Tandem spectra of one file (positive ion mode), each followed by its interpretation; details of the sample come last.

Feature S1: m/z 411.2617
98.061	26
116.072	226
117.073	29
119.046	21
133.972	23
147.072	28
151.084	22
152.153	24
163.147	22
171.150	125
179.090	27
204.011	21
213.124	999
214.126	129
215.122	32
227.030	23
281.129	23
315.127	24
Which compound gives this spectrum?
[M+H]+ of C20H34N4O5; probably CC(C)C(N)C(=O)NC(C(=O)N1CCCC1C(=O)N1CCCC1C(=O)O)C(C)C or a near isomer. Confidence 0.77. Retention time: 2.1 min.
Annotated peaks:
116.072 C5H10NO2+
171.150 C9H19N2O+
213.124 C10H17N2O3+
Ranked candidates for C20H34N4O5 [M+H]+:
CC(C)C(N)C(=O)NC(C(=O)N1CCCC1C(=O)N1CCCC1C(=O)O)C(C)C (0.77)
none of these (0.23)

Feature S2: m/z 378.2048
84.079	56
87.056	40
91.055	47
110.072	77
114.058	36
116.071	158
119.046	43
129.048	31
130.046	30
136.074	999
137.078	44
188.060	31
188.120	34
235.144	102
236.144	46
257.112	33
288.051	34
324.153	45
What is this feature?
[M+H]+ of C19H27N3O5; probably Tyr-Val-Pro, CC(C)C(NC(=O)C(N)Cc1ccc(O)cc1)C(=O)N1CCCC1C(=O)O or a near isomer. Confidence 0.77. Retention time: 2.2 min.
Annotated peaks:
87.056 C3H7N2O+
91.055 C7H7+
110.072 C5H8N3+
116.071 C5H10NO2+
119.046 C3H7N2O3+
136.074 C8H10NO+
235.144 C13H19N2O2+
324.153 C15H22N3O5+ (C4H6 lost)
Ranked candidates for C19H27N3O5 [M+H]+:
Tyr-Val-Pro, CC(C)C(NC(=O)C(N)Cc1ccc(O)cc1)C(=O)N1CCCC1C(=O)O (0.77)
none of these (0.23)

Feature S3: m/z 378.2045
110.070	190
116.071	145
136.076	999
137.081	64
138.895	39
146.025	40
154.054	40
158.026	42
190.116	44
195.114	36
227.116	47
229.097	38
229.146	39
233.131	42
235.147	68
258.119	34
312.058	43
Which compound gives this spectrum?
[M+H]+ of C19H27N3O5; probably Tyr-Val-Pro, CC(C)C(NC(=O)C(N)Cc1ccc(O)cc1)C(=O)N1CCCC1C(=O)O or a near isomer. Class: Carboxylic acids and derivatives. Confidence 0.75. Retention time: 2.2 min.
Annotated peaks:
110.070 C5H8N3+
116.071 C5H10NO2+
136.076 C8H10NO+
Ranked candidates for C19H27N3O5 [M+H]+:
Tyr-Val-Pro, CC(C)C(NC(=O)C(N)Cc1ccc(O)cc1)C(=O)N1CCCC1C(=O)O (0.75)
none of these (0.25)

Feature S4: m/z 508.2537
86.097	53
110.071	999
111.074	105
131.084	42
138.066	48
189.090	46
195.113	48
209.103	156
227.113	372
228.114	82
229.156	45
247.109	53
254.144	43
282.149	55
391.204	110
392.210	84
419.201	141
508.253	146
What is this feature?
Likely formula C22H33N7O7 ([M+H]+, ion C22H34N7O7+). Confidence 0.88. Retention time: 2.3 min.
Annotated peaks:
86.097 C5H12N+
110.071 C5H8N3+
131.084 C10H11+
138.066 C6H8N3O+
195.113 C10H15N2O2+
254.144 C7H20N5O5+
419.201 C19H27N6O5+ (C3H7NO2 lost)
508.253 C22H34N7O7+ precursor
Ranked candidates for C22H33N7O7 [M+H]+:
CCC(C)C(NC(=O)CNC(=O)C1CCC(=O)N1)C(=O)NC(Cc1cnc[nH]1)C(=O)NC(C)C(=O)O (in silico) (0.21)
none of these (0.79)

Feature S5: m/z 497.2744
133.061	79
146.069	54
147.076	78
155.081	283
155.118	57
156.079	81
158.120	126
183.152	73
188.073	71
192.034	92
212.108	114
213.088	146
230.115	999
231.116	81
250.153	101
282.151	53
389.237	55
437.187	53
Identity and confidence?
[M+H]+ of C22H36N6O7; a weak lead is CCC(C)C(NC(=O)C1CCCN1C(=O)CN)C(=O)N1CCCC1C(=O)NC(CC(N)=O)C(=O)O or something close to it. This scan alone may not settle the call. Confidence 0.50. Retention time: 2.3 min.
Annotated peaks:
133.061 C4H9N2O3+
147.076 C5H11N2O3+
155.081 C7H11N2O2+
155.118 C8H15N2O+
212.108 C14H14NO+
230.115 C9H16N3O4+
282.151 C11H24NO7+
389.237 C17H33N4O6+
Ranked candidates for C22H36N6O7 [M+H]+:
CCC(C)C(NC(=O)C1CCCN1C(=O)CN)C(=O)N1CCCC1C(=O)NC(CC(N)=O)C(=O)O (0.24)
CC(C)CC(NC(=O)C1CCCN1C(=O)CN)C(=O)N1CCCC1C(=O)NC(CC(N)=O)C(=O)O (in silico) (0.07)
none of these (0.69)

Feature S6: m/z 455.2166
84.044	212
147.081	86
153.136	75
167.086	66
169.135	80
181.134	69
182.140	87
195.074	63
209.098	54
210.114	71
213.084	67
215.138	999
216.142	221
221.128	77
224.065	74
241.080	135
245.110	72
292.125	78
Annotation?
Likely formula C20H30N4O8 ([M+H]+, ion C20H31N4O8+). This scan alone may not settle the call. Confidence 0.86. Retention time: 2.3 min.
Annotated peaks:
84.044 C4H6NO+
147.081 C10H11O+
167.086 C13H11+
169.135 C9H17N2O+
181.134 C10H17N2O+
209.098 C15H13O+
210.114 C11H16NO3+
213.084 C4H13N4O6+
215.138 C10H19N2O3+
221.128 C12H17N2O2+
224.065 C9H10N3O4+
Ranked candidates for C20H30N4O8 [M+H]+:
CC(C)C(NC(=O)C1CCCN1C(=O)C(CCC(=O)O)NC(=O)C1CCC(=O)N1)C(=O)O (in silico) (0.13)
none of these (0.87)

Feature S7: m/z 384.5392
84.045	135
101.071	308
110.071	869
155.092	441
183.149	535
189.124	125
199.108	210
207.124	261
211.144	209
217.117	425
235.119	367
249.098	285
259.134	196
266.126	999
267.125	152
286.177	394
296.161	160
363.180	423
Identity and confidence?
Fragments with one fitting formula: 101.071 C4H9N2O+, 84.045 C4H6NO+. Retention time: 2.4 min.

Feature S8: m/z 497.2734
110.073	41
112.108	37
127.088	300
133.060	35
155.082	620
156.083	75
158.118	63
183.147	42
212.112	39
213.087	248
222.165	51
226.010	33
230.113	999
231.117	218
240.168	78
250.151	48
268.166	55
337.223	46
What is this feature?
[M+H]+ of C22H36N6O7; a weak lead is CCC(C)C(NC(=O)C1CCCN1C(=O)CN)C(=O)N1CCCC1C(=O)NC(CC(N)=O)C(=O)O or something close to it. Class: Polypeptides. Confidence 0.52. Retention time: 2.4 min.
Annotated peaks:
127.088 C6H11N2O+
155.082 C7H11N2O2+
158.118 C8H16NO2+
230.113 C9H16N3O4+
250.151 C8H20N5O4+
Ranked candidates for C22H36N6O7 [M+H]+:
CCC(C)C(NC(=O)C1CCCN1C(=O)CN)C(=O)N1CCCC1C(=O)NC(CC(N)=O)C(=O)O (0.30)
CC(C)CC(NC(=O)C1CCCN1C(=O)CN)C(=O)N1CCCC1C(=O)NC(CC(N)=O)C(=O)O (in silico) (0.10)
none of these (0.60)

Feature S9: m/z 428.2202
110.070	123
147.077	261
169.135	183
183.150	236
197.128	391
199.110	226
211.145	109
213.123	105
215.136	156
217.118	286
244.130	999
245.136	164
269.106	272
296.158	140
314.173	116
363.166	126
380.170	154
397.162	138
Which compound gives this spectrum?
Tentative composition C23H30N3O5+. Confidence 0.51. Retention time: 2.5 min.
Annotated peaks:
110.070 C5H8N3+
147.077 C5H11N2O3+
169.135 C9H17N2O+
183.150 C10H19N2O+
197.128 C10H17N2O2+
211.145 C11H19N2O2+
213.123 C10H17N2O3+
217.118 C9H17N2O4+
244.130 C10H18N3O4+
245.136 C12H21O5+
296.158 C14H22N3O4+
363.166 C22H23N2O3+ (CH7NO2 lost)

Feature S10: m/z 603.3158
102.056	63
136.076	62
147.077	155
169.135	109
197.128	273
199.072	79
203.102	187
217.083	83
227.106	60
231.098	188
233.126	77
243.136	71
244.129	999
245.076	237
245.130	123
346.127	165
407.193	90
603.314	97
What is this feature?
[M+H]+ of C29H42N6O8; probably CC(C)C(N)C(=O)N1CCCC1C(=O)NC(Cc1ccc(O)cc1)C(=O)N1CCCC1C(=O)NC(CCC(N)=O)C(=O)O or a near isomer. Confidence 0.73. Retention time: 2.5 min.
Annotated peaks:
102.056 C4H8NO2+
136.076 C8H10NO+
147.077 C5H11N2O3+
169.135 C9H17N2O+
197.128 C10H17N2O2+
244.129 C10H18N3O4+
603.314 C29H43N6O8+ precursor
Ranked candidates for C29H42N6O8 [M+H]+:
CC(C)C(N)C(=O)N1CCCC1C(=O)NC(Cc1ccc(O)cc1)C(=O)N1CCCC1C(=O)NC(CCC(N)=O)C(=O)O (0.73)
none of these (0.27)

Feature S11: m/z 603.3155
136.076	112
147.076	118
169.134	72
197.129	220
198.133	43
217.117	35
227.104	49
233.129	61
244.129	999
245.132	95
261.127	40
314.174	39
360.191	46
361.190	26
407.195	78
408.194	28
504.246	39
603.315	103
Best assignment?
[M+H]+ of C29H42N6O8; probably CC(C)C(N)C(=O)N1CCCC1C(=O)NC(Cc1ccc(O)cc1)C(=O)N1CCCC1C(=O)NC(CCC(N)=O)C(=O)O or a near isomer. Confidence 0.77. Retention time: 2.6 min.
Annotated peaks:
136.076 C8H10NO+
147.076 C5H11N2O3+
169.134 C9H17N2O+
197.129 C10H17N2O2+
233.129 C13H17N2O2+
244.129 C10H18N3O4+
603.315 C29H43N6O8+ precursor
Ranked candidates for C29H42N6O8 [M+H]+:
CC(C)C(N)C(=O)N1CCCC1C(=O)NC(Cc1ccc(O)cc1)C(=O)N1CCCC1C(=O)NC(CCC(N)=O)C(=O)O (0.77)
none of these (0.23)

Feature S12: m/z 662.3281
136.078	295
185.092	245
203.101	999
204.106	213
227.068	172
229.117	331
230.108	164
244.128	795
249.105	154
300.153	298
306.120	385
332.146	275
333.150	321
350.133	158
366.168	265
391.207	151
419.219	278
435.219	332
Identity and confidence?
Likely formula C29H43N9O9 ([M+H]+, ion C29H44N9O9+). Class: Polypeptides. This scan alone may not settle the call. Confidence 0.90. Retention time: 2.6 min.
Annotated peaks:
185.092 C8H13N2O3+
Ranked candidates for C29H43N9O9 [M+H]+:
CC(C)CC(NC(=O)CNC(=O)C(Cc1cnc[nH]1)NC(=O)C1CCC(=O)N1)C(=O)N1CCCC1C(=O)NC(CCC(N)=O)C(=O)O (in silico) (0.09)
CCC(C)C(NC(=O)CNC(=O)C(Cc1cnc[nH]1)NC(=O)C1CCC(=O)N1)C(=O)N1CCCC1C(=O)NC(CCC(N)=O)C(=O)O (in silico) (0.07)
none of these (0.84)

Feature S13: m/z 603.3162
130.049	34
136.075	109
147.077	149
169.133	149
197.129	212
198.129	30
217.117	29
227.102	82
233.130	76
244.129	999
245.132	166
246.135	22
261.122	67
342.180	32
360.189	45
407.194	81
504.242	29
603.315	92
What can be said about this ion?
[M+H]+ of C29H42N6O8; probably CC(C)C(N)C(=O)N1CCCC1C(=O)NC(Cc1ccc(O)cc1)C(=O)N1CCCC1C(=O)NC(CCC(N)=O)C(=O)O or a near isomer. Confidence 0.80. Retention time: 2.6 min.
Annotated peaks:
136.075 C8H10NO+
147.077 C5H11N2O3+
169.133 C9H17N2O+
197.129 C10H17N2O2+
244.129 C10H18N3O4+
603.315 C29H43N6O8+ precursor
Ranked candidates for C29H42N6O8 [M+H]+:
CC(C)C(N)C(=O)N1CCCC1C(=O)NC(Cc1ccc(O)cc1)C(=O)N1CCCC1C(=O)NC(CCC(N)=O)C(=O)O (0.80)
none of these (0.20)

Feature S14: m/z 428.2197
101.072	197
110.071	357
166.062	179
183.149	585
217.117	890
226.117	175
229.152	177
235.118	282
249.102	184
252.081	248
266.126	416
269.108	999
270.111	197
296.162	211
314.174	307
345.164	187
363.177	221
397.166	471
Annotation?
Fragments with one fitting formula: 101.072 C4H9N2O+. Candidate ion formulas, none certain: C23H30N3O5+ (score 0.14, explains 96%). Retention time: 2.6 min.

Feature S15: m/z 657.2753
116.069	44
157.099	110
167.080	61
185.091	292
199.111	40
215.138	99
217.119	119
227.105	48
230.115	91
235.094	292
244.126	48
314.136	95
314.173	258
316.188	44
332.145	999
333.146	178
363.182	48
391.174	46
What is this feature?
Likely formula C27H40N6O13 ([M+H]+, ion C27H41N6O13+). Confidence 0.89. Retention time: 2.6 min.
Annotated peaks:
157.099 C12H13+
185.091 C8H13N2O3+
215.138 C10H19N2O3+
Ranked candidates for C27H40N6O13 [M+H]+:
CC(C)C(NC(=O)C(CC(=O)O)NC(=O)C1CCC(=O)N1)C(=O)N1CCCC1C(=O)NC(CO)C(=O)NC(CCC(=O)O)C(=O)O (in silico) (0.22)
none of these (0.78)

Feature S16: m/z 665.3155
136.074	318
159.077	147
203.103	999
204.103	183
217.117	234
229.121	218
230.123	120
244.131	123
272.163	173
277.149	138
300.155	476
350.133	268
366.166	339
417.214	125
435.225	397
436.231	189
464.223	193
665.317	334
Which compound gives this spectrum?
Likely formula C30H44N6O11 ([M+H]+, ion C30H45N6O11+). Confidence 0.75. Retention time: 2.6 min.
Annotated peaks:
159.077 C6H11N2O3+
204.103 C12H14NO2+
230.123 C8H16N5O3+
277.149 C10H21N4O5+
665.317 C30H45N6O11+ precursor

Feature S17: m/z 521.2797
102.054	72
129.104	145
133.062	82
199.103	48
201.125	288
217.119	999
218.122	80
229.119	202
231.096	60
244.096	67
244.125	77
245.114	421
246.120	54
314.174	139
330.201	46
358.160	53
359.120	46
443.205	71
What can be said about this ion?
Fragments with one fitting formula: 129.104 C6H13N2O+, 102.054 C4H8NO2+. Retention time: 2.6 min.

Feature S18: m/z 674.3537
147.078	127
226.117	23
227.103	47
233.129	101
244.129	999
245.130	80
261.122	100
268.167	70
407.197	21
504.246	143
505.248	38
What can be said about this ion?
[M+H]+ of C32H47N7O9; a weak lead is CC(N)C(=O)NC(C(=O)N1CCCC1C(=O)NC(Cc1ccc(O)cc1)C(=O)N1CCCC1C(=O)NC(CCC(N)=O)C(=O)O)C(C)C or something close to it. Confidence 0.51. Retention time: 2.7 min.
Annotated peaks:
147.078 C5H11N2O3+
233.129 C13H17N2O2+
Ranked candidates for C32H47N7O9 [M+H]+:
CC(N)C(=O)NC(C(=O)N1CCCC1C(=O)NC(Cc1ccc(O)cc1)C(=O)N1CCCC1C(=O)NC(CCC(N)=O)C(=O)O)C(C)C (0.51)
none of these (0.49)

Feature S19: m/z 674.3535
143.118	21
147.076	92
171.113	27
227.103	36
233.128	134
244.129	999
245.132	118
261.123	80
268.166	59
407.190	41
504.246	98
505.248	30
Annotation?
[M+H]+ of C32H47N7O9; a weak lead is CC(N)C(=O)NC(C(=O)N1CCCC1C(=O)NC(Cc1ccc(O)cc1)C(=O)N1CCCC1C(=O)NC(CCC(N)=O)C(=O)O)C(C)C or something close to it. Confidence 0.51. Retention time: 2.7 min.
Annotated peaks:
147.076 C5H11N2O3+
233.128 C13H17N2O2+
261.123 C14H17N2O3+
268.166 C13H22N3O3+
Ranked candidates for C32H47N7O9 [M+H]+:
CC(N)C(=O)NC(C(=O)N1CCCC1C(=O)NC(Cc1ccc(O)cc1)C(=O)N1CCCC1C(=O)NC(CCC(N)=O)C(=O)O)C(C)C (0.51)
none of these (0.49)

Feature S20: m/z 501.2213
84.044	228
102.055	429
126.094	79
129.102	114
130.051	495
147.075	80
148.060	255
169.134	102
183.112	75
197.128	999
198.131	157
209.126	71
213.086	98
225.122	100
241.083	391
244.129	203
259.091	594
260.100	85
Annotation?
Likely formula C21H32N4O10 ([M+H]+, ion C21H33N4O10+). Class: Polypeptides. Confidence 0.86. Retention time: 2.7 min.
Annotated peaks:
84.044 C4H6NO+
102.055 C4H8NO2+
129.102 C6H13N2O+
130.051 C5H8NO3+
147.075 C5H11N2O3+
148.060 C5H10NO4+
169.134 C9H17N2O+
183.112 C9H15N2O2+
197.128 C10H17N2O2+
213.086 C9H13N2O4+
225.122 C11H17N2O3+
241.083 C10H13N2O5+
244.129 C10H18N3O4+
Ranked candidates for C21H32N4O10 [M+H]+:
CCC(C)C(NC(=O)C1CCC(=O)N1)C(=O)NC(CCC(=O)O)C(=O)NC(CCC(=O)O)C(=O)O (in silico) (0.06)
CC(C)CC(NC(=O)C1CCC(=O)N1)C(=O)NC(CCC(=O)O)C(=O)NC(CCC(=O)O)C(=O)O (in silico) (0.06)
none of these (0.88)

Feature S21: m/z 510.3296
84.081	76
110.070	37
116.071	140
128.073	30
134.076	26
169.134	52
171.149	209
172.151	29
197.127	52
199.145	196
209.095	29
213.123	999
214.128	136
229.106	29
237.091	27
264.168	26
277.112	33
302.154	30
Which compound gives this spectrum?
[M+H]+ of C25H43N5O6; probably CC(C)C(N)C(=O)NC(C(=O)NC(C(=O)N1CCCC1C(=O)N1CCCC1C(=O)O)C(C)C)C(C)C or a near isomer. Confidence 0.74. Retention time: 2.7 min.
Annotated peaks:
84.081 C5H10N+
116.071 C5H10NO2+
169.134 C9H17N2O+
171.149 C9H19N2O+
199.145 C10H19N2O2+
213.123 C10H17N2O3+
Ranked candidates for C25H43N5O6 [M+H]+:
CC(C)C(N)C(=O)NC(C(=O)NC(C(=O)N1CCCC1C(=O)N1CCCC1C(=O)O)C(C)C)C(C)C (0.74)
none of these (0.26)

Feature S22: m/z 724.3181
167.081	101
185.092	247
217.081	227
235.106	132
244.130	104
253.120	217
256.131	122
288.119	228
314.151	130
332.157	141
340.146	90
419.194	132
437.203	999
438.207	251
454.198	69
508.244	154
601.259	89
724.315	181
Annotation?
Likely formula C31H45N7O13 ([M+H]+, ion C31H46N7O13+). Confidence 0.90. Retention time: 2.8 min.
Annotated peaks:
167.081 C8H11N2O2+
185.092 C8H13N2O3+
724.315 C31H46N7O13+ precursor
Ranked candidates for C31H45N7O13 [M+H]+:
CC(NC(=O)C(CCC(=O)O)NC(=O)C(N)CO)C(=O)N1CCCC1C(=O)NC(CO)C(=O)NC(Cc1ccccc1)C(=O)NC(CO)C(=O)O (in silico) (0.16)
CC(NC(=O)C(CO)NC(=O)C(N)CCC(=O)O)C(=O)N1CCCC1C(=O)NC(CO)C(=O)NC(Cc1ccccc1)C(=O)NC(CO)C(=O)O (in silico) (0.04)
none of these (0.80)

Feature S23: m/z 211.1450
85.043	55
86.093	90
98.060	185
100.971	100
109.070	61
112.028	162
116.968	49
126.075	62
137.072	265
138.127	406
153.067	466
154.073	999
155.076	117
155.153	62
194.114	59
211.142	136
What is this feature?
[M+H]+ of C11H18N2O2; probably Cyclo(proline-leucine), CC(C)CC1NC(=O)C2CCCN2C1=O or a near isomer. Confidence 0.70. Retention time: 2.8 min.
Annotated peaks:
98.060 C5H8NO+
137.072 C7H9N2O+ (C4H10O lost)
138.127 C9H16N+ (C2H3NO2 lost)
153.067 C7H9N2O2+ (C4H10 lost)
155.153 C9H19N2+ (C2O2 lost)
211.142 C11H19N2O2+ precursor
Ranked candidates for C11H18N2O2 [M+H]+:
Cyclo(proline-leucine), CC(C)CC1NC(=O)C2CCCN2C1=O (0.70)
none of these (0.30)

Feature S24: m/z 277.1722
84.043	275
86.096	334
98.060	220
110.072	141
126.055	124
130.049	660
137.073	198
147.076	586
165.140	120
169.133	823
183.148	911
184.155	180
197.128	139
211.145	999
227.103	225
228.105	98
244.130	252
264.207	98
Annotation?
Fragments with one fitting formula: 165.140 C10H17N2+, 86.096 C5H12N+. Commonly read as 86.096 (leucine or isoleucine immonium), though other structures fit. Retention time: 2.8 min.

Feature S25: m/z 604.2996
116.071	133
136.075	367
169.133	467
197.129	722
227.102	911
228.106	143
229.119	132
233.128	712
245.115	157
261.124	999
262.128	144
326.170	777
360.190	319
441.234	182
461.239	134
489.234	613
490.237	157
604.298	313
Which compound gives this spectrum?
[M+H]+ of C29H41N5O9; probably beta-casochemotide-1, CC(C)C(NC(=O)C1CCCN1C(=O)C(N)Cc1ccc(O)cc1)C(=O)NC(CCC(=O)O)C(=O)N1CCCC1C(=O)O or a near isomer. Class: Polypeptides. Confidence 0.74. Retention time: 2.9 min.
Annotated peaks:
116.071 C5H10NO2+
136.075 C8H10NO+
169.133 C9H17N2O+
197.129 C10H17N2O2+
227.102 C10H15N2O4+
229.119 C10H17N2O4+
233.128 C13H17N2O2+
261.124 C14H17N2O3+
489.234 C24H33N4O7+
604.298 C29H42N5O9+ precursor
Ranked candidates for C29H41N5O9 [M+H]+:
beta-casochemotide-1, CC(C)C(NC(=O)C1CCCN1C(=O)C(N)Cc1ccc(O)cc1)C(=O)NC(CCC(=O)O)C(=O)N1CCCC1C(=O)O (0.74)
none of these (0.26)

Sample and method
Acquired on: maXis
Setting: bioreactor
Treatment: Chenodeoxycholic acid
Time: 3 h
Dataset: Bile Acid Bioreactor Samples
Keywords: Bile Acids
